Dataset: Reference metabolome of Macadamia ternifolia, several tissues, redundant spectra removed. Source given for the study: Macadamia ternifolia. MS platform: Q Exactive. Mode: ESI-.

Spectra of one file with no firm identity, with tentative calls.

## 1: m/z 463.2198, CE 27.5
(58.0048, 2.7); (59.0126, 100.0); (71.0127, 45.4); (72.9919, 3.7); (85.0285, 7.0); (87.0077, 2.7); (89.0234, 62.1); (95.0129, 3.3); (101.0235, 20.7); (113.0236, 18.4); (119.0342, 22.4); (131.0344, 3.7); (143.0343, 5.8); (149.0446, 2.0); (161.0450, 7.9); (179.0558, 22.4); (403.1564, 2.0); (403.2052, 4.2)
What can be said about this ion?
Tentative formulas, best first: C22H31N4O7- 0.25.

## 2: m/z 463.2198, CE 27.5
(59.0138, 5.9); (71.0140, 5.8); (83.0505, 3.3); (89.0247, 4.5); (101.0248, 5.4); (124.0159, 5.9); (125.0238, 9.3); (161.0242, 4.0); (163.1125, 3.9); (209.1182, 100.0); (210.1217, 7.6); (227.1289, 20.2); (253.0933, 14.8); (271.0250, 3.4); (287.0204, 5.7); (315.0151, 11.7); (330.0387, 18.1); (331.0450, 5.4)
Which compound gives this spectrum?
C21H35O11-; most likely C21H36O11 as [M-H]-. No structure assigned.
Annotated peaks: 253.0933 C9H17O8-; 227.1289 C12H19O4-; 209.1182 C12H17O3-; 161.0242 C9H5O3-; 125.0238 C6H5O3-; 101.0248 C4H5O3-; 89.0247 C3H5O3-; 71.0140 C3H3O2-; 59.0138 C2H3O2-

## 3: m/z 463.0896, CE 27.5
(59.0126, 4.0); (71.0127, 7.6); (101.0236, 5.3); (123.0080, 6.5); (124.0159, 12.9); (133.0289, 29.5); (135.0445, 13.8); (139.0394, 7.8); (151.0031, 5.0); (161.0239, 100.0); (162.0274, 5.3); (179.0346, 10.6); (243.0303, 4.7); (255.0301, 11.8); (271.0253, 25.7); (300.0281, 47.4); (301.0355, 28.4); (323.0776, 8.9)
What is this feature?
C21H19O12-; most likely C21H20O12 as [M-H]-. No structure assigned. Class: Flavonoids.
Structure candidates for C21H20O12 [M-H]-, most likely first: 24% Hyperoside, O=c1c(OC2OC(CO)C(O)C(O)C2O)c(-c2ccc(O)c(O)c2)oc2cc(O)cc(O)c12; 5% Isoquercetrin, O=c1c(OCC2OC(O)C(O)C(O)C2O)c(-c2ccc(O)c(O)c2)oc2cc(O)cc(O)c12; 3% Isoquercitroside, O=c1c(OC2OC(C(O)CO)C(O)C2O)c(-c2ccc(O)c(O)c2)oc2cc(O)cc(O)c12; 3% O=c1c(OC2OC(CO)C(O)C(O)C2O)c(-c2ccc(O)cc2O)oc2cc(O)cc(O)c12; 65% not listed
Annotated peaks: 323.0776 C15H15O8- (loss of C6H4O4); 301.0355 C15H9O7- (loss of C6H10O5); 300.0281 C15H8O7-•; 243.0303 C13H7O5-; 179.0346 C9H7O4-; 161.0239 C9H5O3-; 135.0445 C8H7O2-; 133.0289 C8H5O2-; 124.0159 C6H4O3-•

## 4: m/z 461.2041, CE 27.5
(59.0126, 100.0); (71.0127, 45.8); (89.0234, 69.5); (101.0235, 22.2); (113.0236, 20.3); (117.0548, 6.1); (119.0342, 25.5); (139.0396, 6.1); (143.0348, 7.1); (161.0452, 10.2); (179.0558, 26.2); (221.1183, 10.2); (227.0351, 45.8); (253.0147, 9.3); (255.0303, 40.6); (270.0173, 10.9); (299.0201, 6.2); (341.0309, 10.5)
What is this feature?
Tentative formulas, best first: C22H29N4O7- 0.30.

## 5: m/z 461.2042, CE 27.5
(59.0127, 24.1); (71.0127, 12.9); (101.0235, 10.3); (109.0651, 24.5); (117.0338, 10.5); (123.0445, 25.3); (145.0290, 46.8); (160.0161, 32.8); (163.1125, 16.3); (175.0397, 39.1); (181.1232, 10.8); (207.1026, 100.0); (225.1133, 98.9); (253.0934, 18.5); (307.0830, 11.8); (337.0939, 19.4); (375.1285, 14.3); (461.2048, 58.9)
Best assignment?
Tentative formulas, best first: C22H29N4O7- 0.23.

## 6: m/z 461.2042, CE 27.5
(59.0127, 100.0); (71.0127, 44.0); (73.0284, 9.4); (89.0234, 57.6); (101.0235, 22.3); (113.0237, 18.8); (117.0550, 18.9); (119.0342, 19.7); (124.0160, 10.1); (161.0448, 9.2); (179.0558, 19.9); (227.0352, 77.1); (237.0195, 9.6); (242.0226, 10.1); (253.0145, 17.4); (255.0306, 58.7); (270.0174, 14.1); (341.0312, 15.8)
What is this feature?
Tentative formulas, best first: C22H29N4O7- 0.27.

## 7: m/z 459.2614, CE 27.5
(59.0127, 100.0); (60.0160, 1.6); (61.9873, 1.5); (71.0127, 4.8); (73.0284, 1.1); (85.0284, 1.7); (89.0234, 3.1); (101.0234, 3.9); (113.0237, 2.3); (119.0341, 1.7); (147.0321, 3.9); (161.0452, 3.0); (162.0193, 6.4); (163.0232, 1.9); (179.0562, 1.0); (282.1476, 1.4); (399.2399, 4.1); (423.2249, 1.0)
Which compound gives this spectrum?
Tentative formulas, best first: C24H35N4O5- 0.14.

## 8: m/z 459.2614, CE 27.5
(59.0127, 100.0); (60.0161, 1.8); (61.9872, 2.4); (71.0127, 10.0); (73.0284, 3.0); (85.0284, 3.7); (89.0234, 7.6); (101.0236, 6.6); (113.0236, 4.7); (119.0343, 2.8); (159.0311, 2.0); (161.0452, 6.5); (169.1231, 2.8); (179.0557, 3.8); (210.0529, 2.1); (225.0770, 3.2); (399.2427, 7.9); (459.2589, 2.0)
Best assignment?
Tentative formulas, best first: C24H35N4O5- 0.24.

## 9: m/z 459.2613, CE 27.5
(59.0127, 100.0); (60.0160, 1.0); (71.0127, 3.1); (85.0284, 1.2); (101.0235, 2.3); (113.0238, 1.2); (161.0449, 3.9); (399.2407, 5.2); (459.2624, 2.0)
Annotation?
Tentative formulas, best first: C24H35N4O5- 0.23.

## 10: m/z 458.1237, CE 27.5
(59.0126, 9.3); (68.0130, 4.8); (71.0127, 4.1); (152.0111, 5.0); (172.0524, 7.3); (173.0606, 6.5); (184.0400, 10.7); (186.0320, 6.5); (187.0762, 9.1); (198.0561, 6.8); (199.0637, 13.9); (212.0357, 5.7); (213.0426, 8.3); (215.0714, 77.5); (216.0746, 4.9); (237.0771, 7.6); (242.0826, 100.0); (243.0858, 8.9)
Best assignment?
Not annotated.

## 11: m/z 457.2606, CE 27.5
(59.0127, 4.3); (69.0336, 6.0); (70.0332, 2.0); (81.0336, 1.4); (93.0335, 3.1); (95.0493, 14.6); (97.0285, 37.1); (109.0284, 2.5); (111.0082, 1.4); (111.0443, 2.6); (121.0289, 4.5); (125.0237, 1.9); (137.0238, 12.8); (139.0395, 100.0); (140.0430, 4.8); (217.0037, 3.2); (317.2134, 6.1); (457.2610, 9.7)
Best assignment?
No confident match or formula.

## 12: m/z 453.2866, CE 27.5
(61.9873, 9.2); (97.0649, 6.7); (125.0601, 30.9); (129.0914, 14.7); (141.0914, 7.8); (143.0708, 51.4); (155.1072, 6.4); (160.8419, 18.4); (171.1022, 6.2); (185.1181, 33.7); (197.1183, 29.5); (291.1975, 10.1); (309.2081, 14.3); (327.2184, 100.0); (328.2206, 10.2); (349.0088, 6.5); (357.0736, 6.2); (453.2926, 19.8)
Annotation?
Ion formula probably C25H41O7-.
Annotated peaks: 327.2184 C18H31O5- (loss of C7H10O2); 309.2081 C18H29O4- (loss of C7H12O3); 291.1975 C18H27O3- (loss of C7H14O4); 197.1183 C11H17O3-; 185.1181 C10H17O3-; 171.1022 C9H15O3-; 155.1072 C9H15O2-; 143.0708 C7H11O3-; 125.0601 C7H9O2-

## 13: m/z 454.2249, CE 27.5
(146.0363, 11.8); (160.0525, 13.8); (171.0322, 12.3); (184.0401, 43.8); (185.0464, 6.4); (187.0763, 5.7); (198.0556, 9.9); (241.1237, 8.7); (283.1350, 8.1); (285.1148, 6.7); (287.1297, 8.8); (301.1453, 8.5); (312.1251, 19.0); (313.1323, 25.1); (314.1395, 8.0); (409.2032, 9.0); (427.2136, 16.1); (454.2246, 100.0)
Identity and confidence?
Precursor loses HCN to 427.2136, CH3NO to 409.2032.

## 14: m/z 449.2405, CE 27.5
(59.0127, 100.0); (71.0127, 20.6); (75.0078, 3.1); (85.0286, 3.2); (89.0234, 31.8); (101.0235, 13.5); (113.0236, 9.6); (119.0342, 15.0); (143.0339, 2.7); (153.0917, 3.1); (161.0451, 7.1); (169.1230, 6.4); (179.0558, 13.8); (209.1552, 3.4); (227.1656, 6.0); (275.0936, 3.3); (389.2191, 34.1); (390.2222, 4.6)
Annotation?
Tentative formulas, best first: C22H33N4O6- 0.18. Precursor loses C2H4O2 to 389.2191.

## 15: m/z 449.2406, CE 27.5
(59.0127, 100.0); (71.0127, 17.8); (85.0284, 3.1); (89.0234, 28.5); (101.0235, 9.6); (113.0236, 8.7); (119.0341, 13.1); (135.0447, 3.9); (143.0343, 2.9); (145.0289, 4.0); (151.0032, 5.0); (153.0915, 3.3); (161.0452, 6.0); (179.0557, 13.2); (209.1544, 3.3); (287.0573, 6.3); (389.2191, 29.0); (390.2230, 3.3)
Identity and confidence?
Tentative formulas, best first: C22H33N4O6- 0.20. Precursor loses C2H4O2 to 389.2191.
